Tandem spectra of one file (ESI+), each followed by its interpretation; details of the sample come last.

{"Spectrum": 1, "Z": "1+", "PrecursorMz": 244.0797, "Energy": 35, "MZ": [57.0273, 70.0662, 84.0453, 84.0818, 86.0609, 116.0712, 120.0658, 130.0869, 132.0658, 142.0325, 161.1294, 199.1166, 204.0560, 227.1035], "intensity": [9, 14, 36, 30, 47, 91, 11, 61, 58, 18, 31, 14, 100, 30], "assignment": ["", "C4H8N+", "C4H6NO+", "C5H10N+", "C4H8NO+", "C5H10NO2+", "C4H10NO3+", "C6H12NO2+", "C5H10NO3+", "", "", "", "", ""]}
Annotation: Best ion formula, uncertain: C8H15NNaO6+. The call may need more than this one scan. Retention 7.1 min.
Candidates for C8H15NO6 [M+Na]+, with the chance of each: CN(C=O)C1C(O)OC(CO)C(O)C1O (17%); N-acetylglucosamine, CC(=O)NC1C(O)OC(CO)C(O)C1O (6%); N-Acetyl-D-Mannosamine, CC(=O)NC(C=O)C(O)C(O)C(O)CO (3%); not listed (74%)

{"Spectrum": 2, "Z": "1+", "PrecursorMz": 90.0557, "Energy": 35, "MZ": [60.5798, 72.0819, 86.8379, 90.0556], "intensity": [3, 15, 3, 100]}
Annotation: The ion is C3H8NO2+. A better scan would help confirm this. Retention 7.1 min.

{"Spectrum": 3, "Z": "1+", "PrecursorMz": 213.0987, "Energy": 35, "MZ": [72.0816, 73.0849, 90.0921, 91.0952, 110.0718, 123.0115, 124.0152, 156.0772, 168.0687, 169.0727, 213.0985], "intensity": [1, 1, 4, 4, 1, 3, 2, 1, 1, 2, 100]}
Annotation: The ion is C7H18NO4S+. The selected precursor is its M+1 isotope peak. Retention 7.0 min.

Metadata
Sample origin: Mus musculus
MS platform: Thermo Q Exactive Orbitrap
Time: embryonic day 10
Health: diabetic pregnancy (hyperglycemic)
Treatment: 13C-glucose infusion of dam for 3 hours
Genotype: Akita diabetic dam
Material: fetal heart
Dataset: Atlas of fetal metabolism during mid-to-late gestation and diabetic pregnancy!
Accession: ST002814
